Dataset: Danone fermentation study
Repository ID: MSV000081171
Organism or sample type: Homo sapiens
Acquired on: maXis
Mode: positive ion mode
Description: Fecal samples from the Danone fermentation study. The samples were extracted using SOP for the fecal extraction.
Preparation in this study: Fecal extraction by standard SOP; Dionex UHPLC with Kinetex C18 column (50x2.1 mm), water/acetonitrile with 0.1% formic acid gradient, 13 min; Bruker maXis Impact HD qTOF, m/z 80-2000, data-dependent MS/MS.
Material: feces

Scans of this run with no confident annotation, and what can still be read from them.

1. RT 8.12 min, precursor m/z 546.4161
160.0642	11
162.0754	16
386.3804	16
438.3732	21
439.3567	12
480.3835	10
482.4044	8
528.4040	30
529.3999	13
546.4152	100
Neutral losses: H2O to 528.4040. Ion formula probably C33H56NO5+.

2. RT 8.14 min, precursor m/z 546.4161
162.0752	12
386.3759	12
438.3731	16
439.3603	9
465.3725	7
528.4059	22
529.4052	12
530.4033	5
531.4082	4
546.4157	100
Neutral losses: H2O to 528.4059. Assigned ions: 528.4059 C33H54NO4+, 438.3731 C30H48NO+. Ion formula probably C33H56NO5+.
Possible structures for C33H55NO5 [M+H]+ (probability): CC(C)C(OC(=O)N(C)C)C1CC(C)C2C(O1)C(O)C1(C)C3CCC4C(C)(C)C(O)CCC45CC35CCC21C 14% | CC(CO)NC(=O)C12CCC(C)C(C)(O)C1C1=CCC3C4(C)CCC(O)C(C)(CO)C4CCC3(C)C1(C)CC2 6% | something else 80%

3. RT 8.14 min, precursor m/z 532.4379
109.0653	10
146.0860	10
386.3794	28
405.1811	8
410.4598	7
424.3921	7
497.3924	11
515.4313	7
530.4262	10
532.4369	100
Neutral losses: C6H10O4 to 386.3794. Small ions: 109.0653 C7H9O+.
